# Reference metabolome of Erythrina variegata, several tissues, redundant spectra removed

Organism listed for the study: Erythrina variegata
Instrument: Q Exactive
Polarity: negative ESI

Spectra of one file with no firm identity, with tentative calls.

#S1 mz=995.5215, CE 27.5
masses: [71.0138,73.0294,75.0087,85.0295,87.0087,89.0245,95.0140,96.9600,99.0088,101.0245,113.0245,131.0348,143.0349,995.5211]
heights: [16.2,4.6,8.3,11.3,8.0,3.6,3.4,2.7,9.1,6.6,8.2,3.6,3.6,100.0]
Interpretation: Low-mass fragments fit 113.0245 C5H5O3-, 101.0245 C4H5O3-, 99.0088 C4H3O3-, 95.0140 C5H3O2-, 89.0245 C3H5O3-, 87.0087 C3H3O3-, 85.0295 C4H5O2-, 75.0087 C2H3O3-, 73.0294 C3H5O2-, 71.0138 C3H3O2-.

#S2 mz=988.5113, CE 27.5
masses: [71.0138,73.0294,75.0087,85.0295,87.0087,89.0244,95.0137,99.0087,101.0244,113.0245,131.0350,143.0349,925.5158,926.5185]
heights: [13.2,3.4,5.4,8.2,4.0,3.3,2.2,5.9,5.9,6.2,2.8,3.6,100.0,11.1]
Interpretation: Low-mass fragments fit 113.0245 C5H5O3-, 101.0244 C4H5O3-, 99.0087 C4H3O3-, 85.0295 C4H5O2-, 75.0087 C2H3O3-, 71.0138 C3H3O2-.

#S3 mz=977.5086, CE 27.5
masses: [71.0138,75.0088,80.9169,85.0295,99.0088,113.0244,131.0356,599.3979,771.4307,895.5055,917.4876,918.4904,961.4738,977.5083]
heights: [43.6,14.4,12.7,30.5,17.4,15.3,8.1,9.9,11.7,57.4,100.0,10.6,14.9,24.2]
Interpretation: Losses from the precursor: C2H4O2 to 917.4876. Low-mass fragments fit 113.0244 C5H5O3-, 99.0088 C4H3O3-, 85.0295 C4H5O2-, 75.0088 C2H3O3-, 71.0138 C3H3O2-.

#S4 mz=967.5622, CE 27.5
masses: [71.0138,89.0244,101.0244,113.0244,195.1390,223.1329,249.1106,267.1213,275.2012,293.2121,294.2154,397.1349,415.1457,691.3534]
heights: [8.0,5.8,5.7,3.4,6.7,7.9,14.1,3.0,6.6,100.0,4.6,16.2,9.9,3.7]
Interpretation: Low-mass fragments fit 101.0244 C4H5O3-, 89.0244 C3H5O3-, 71.0138 C3H3O2-.

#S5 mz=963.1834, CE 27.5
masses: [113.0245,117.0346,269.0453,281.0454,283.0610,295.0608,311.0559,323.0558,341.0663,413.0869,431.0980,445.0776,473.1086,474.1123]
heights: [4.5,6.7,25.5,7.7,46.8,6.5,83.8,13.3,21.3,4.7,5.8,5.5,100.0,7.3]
ion: ["C5H5O3-","C8H5O-","C15H9O5-","C16H9O5-","C16H11O5-","C17H11O5-","C17H11O6-","C18H11O6-","C18H13O7-","C21H17O9-","C21H19O10-","C21H17O11-","C23H21O11-",null]
Interpretation: Ion formula probably C45H39O24-.

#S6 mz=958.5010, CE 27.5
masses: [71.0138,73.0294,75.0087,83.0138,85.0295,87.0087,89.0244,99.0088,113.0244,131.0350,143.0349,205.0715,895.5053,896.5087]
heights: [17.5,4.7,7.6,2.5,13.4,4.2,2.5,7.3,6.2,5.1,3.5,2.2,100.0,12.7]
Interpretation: Low-mass fragments fit 113.0244 C5H5O3-, 99.0088 C4H3O3-, 85.0295 C4H5O2-, 75.0087 C2H3O3-, 71.0138 C3H3O2-.

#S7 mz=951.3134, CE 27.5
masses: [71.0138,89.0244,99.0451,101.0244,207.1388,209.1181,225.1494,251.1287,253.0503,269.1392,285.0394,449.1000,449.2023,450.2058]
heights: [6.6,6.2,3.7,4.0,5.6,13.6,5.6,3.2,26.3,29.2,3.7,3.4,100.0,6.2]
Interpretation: Low-mass fragments fit 89.0244 C3H5O3-, 71.0138 C3H3O2-.

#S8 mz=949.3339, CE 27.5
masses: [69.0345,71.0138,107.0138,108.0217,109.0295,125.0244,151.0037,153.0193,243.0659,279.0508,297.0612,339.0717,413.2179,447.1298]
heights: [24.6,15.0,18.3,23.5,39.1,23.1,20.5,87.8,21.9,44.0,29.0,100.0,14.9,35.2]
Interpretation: Low-mass fragments fit 125.0244 C6H5O3-, 109.0295 C6H5O2-, 71.0138 C3H3O2-, 69.0345 C4H5O-.

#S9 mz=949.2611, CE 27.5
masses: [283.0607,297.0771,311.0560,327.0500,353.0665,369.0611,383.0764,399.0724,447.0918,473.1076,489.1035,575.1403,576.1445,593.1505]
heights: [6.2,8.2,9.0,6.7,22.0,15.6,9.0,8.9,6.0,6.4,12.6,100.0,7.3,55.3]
ion: ["C16H11O5-","C17H13O5-","C17H11O6-",null,"C19H13O7-","C19H13O8-","C20H15O8-","C20H15O9-",null,"C23H21O11-","C23H21O12-","C27H27O14-",null,"C27H29O15-"]
Interpretation: Ion formula probably C43H49O24-.

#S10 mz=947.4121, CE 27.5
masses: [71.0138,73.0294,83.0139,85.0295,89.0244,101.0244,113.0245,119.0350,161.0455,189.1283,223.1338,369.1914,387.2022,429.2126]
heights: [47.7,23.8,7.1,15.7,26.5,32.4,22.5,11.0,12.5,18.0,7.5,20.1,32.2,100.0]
ion: ["C3H3O2-","C3H5O2-","C4H3O2-","C4H5O2-","C3H5O3-","C4H5O3-","C5H5O3-","C4H7O4-","C6H9O5-","C13H17O-","C13H19O3-","C19H29O7-","C19H31O8-","C21H33O9-"]
Interpretation: Ion formula probably C44H67O22-.

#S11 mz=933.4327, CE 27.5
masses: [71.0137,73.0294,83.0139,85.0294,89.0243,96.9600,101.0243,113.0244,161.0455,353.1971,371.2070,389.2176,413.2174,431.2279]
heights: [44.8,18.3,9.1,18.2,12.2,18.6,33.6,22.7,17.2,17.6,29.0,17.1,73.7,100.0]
ion: ["C3H3O2-","C3H5O2-","C4H3O2-","C4H5O2-","C3H5O3-",null,"C4H5O3-","C5H5O3-","C6H9O5-","C19H29O6-","C19H31O7-","C19H33O8-","C21H33O8-","C21H35O9-"]
Interpretation: Ion formula probably C44H69O21-.

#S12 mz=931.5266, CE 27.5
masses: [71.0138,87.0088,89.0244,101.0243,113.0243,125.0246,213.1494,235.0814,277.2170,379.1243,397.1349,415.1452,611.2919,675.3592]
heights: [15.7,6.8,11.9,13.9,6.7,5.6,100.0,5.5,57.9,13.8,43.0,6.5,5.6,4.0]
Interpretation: Low-mass fragments fit 125.0246 C6H5O3-, 113.0243 C5H5O3-, 101.0243 C4H5O3-, 89.0244 C3H5O3-, 87.0088 C3H3O3-, 71.0138 C3H3O2-.

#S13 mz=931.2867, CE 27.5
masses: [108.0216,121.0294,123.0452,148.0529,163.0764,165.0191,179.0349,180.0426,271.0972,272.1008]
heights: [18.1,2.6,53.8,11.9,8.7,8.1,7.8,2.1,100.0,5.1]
ion: ["C6H4O2-•",null,"C7H7O2-","C9H8O2-•","C10H11O2-","C8H5O4-","C9H7O4-",null,"C16H15O4-",null]
Interpretation: Ion formula probably C44H51O22-.

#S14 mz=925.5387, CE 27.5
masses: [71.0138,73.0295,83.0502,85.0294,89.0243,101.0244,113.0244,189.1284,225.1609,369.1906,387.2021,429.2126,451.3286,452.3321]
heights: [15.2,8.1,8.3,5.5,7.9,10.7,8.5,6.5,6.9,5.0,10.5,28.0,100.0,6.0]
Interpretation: Low-mass fragments fit 113.0244 C5H5O3-, 101.0244 C4H5O3-, 89.0243 C3H5O3-, 85.0294 C4H5O2-, 83.0502 C5H7O-, 73.0295 C3H5O2-, 71.0138 C3H3O2-.

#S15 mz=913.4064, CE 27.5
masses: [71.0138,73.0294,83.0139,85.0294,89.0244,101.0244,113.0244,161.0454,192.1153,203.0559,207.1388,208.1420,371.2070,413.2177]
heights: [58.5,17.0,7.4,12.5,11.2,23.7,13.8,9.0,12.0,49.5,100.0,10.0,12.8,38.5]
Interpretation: Low-mass fragments fit 113.0244 C5H5O3-, 101.0244 C4H5O3-, 89.0244 C3H5O3-, 85.0294 C4H5O2-, 83.0139 C4H3O2-, 73.0294 C3H5O2-, 71.0138 C3H3O2-.

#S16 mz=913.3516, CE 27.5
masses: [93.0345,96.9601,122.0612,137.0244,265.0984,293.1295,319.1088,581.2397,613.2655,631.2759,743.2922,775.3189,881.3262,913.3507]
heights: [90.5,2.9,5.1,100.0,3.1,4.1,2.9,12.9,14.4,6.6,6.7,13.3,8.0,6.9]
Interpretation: Low-mass fragments fit 122.0612 C7H8NO-, 93.0345 C6H5O-.

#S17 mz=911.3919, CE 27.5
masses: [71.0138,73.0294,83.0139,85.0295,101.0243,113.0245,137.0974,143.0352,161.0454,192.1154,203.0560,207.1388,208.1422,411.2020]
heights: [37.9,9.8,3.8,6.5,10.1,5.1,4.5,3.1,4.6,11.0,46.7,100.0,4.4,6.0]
ion: ["C3H3O2-","C3H5O2-",null,"C4H5O2-","C4H5O3-","C5H5O3-","C9H13O-",null,"C6H9O5-","C12H16O2-•","C8H11O6-","C13H19O2-",null,"C21H31O8-"]
Interpretation: Ion formula probably C44H63O20-.

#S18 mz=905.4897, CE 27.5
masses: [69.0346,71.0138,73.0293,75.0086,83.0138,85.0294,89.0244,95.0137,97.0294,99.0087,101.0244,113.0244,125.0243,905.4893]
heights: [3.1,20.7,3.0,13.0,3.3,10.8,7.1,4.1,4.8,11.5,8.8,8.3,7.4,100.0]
ion: ["C4H5O-","C3H3O2-","C3H5O2-","C2H3O3-","C4H3O2-","C4H5O2-","C3H5O3-","C5H3O2-","C5H5O2-","C4H3O3-","C4H5O3-","C5H5O3-","C6H5O3-","C48H73O16- (precursor)"]
Interpretation: Ion formula probably C48H73O16-.

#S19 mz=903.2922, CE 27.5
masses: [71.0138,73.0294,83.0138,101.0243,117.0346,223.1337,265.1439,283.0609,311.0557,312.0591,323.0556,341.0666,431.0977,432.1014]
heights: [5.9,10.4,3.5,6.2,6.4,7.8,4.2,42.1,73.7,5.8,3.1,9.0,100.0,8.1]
ion: ["C3H3O2-","C3H5O2-",null,"C4H5O3-","C8H5O-","C13H19O3-","C15H21O4-","C16H11O5-","C17H11O6-",null,null,"C18H13O7-","C21H19O10-",null]
Interpretation: Ion formula probably C43H51O21-.

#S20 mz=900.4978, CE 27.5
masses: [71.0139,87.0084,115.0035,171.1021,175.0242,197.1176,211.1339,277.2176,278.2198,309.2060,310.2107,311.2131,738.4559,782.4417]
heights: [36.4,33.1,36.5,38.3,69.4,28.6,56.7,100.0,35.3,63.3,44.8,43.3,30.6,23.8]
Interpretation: Low-mass fragments fit 115.0035 C4H3O4-, 87.0084 C3H3O3-, 71.0139 C3H3O2-.

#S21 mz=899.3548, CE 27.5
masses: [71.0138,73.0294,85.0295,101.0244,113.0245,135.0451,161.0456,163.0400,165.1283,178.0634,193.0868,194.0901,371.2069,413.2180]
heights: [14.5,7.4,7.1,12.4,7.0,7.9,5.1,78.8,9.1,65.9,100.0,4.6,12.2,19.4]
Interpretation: Low-mass fragments fit 113.0245 C5H5O3-, 101.0244 C4H5O3-, 85.0295 C4H5O2-, 73.0294 C3H5O2-, 71.0138 C3H3O2-.

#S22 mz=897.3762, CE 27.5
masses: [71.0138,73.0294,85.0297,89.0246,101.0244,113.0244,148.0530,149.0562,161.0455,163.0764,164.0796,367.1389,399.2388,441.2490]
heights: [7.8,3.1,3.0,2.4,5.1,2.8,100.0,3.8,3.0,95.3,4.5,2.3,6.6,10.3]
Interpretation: Low-mass fragments fit 101.0244 C4H5O3-, 71.0138 C3H3O2-.

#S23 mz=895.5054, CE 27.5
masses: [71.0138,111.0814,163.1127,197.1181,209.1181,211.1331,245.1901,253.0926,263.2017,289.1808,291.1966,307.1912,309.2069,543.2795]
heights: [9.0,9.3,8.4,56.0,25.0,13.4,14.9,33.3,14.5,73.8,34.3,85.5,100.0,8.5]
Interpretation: Low-mass fragments fit 163.1127 C11H15O-, 111.0814 C7H11O-, 71.0138 C3H3O2-.

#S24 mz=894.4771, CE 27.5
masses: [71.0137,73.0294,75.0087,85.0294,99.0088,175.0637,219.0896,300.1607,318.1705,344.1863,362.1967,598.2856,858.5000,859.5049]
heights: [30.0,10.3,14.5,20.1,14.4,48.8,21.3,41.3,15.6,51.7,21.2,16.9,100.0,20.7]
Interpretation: Losses from the precursor: HCl to 858.5000. Low-mass fragments fit 99.0088 C4H3O3-, 85.0294 C4H5O2-, 75.0087 C2H3O3-, 73.0294 C3H5O2-, 71.0137 C3H3O2-.

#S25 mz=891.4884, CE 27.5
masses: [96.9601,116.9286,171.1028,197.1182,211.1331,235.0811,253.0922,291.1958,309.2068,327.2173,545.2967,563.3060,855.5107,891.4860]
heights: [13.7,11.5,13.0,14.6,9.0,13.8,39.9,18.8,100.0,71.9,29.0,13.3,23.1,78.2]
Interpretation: Losses from the precursor: HCl to 855.5107. Low-mass fragments fit 171.1028 C9H15O3-.

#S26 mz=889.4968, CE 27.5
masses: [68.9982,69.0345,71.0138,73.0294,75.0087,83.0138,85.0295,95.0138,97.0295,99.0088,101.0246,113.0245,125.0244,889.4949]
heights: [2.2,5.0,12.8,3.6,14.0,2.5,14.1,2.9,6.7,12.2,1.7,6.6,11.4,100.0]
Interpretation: Low-mass fragments fit 125.0244 C6H5O3-, 113.0245 C5H5O3-, 101.0246 C4H5O3-, 99.0088 C4H3O3-, 97.0295 C5H5O2-, 95.0138 C5H3O2-, 85.0295 C4H5O2-, 83.0138 C4H3O2-, 75.0087 C2H3O3-, 73.0294 C3H5O2-, 71.0138 C3H3O2-, 69.0345 C4H5O-.

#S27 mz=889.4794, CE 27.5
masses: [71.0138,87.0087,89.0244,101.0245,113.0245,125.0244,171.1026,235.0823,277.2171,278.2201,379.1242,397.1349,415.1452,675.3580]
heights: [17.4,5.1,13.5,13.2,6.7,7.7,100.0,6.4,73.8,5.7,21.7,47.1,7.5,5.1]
ion: ["C3H3O2-","C3H3O3-","C3H5O3-","C4H5O3-","C5H5O3-","C6H5O3-","C9H15O3-","C9H15O7-","C18H29O2-",null,"C15H23O11-","C15H25O12-","C15H27O13-","C33H55O14-"]
Interpretation: Ion formula probably C44H73O18-.

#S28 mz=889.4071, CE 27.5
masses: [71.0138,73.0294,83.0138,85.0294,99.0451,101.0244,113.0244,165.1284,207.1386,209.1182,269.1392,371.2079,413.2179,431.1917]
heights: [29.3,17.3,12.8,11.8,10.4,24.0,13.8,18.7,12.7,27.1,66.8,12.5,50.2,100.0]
ion: ["C3H3O2-","C3H5O2-","C4H3O2-","C4H5O2-","C5H7O2-","C4H5O3-","C5H5O3-","C11H17O-","C13H19O2-","C12H17O3-","C14H21O5-","C19H31O7-","C21H33O8-","C20H31O10-"]
Interpretation: Ion formula probably C42H65O20-. Likely class: Steroids and steroid derivatives.
Possible structures for C41H64O18 [M+HCOO]- (probability): Evonoside, CC1OC(OC2CCC3(C)C(CCC4C3CCC3(C)C(C5=CC(=O)OC5)CCC43O)C2)C(OC2OC(CO)C(O)C(O)C2O)C(OC2OC(CO)C(O)C(O)C2O)C1O 0.14; CC1OC(OC2CCC3(C)C(CCC4C3CCC3(C)C(C5=CC(=O)OC5)CCC43O)C2)C(O)C(O)C1OC1OC(CO)C(OC2OC(CO)C(O)C(O)C2O)C(O)C1O 0.04; CC1OC(OC2CCC3(C)C(CCC4C3CCC3(C)C(C5=CC(=O)OC5)CCC43O)C2)C(O)C(O)C1OC1OC(COC2OC(CO)C(O)C(O)C2O)C(O)C(O)C1O 0.04; none of these 0.78

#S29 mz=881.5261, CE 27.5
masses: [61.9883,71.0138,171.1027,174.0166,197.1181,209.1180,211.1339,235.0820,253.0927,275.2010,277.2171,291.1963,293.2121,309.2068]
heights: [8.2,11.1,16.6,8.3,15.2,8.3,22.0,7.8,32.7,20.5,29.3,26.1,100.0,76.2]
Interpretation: Low-mass fragments fit 171.1027 C9H15O3-, 71.0138 C3H3O2-.
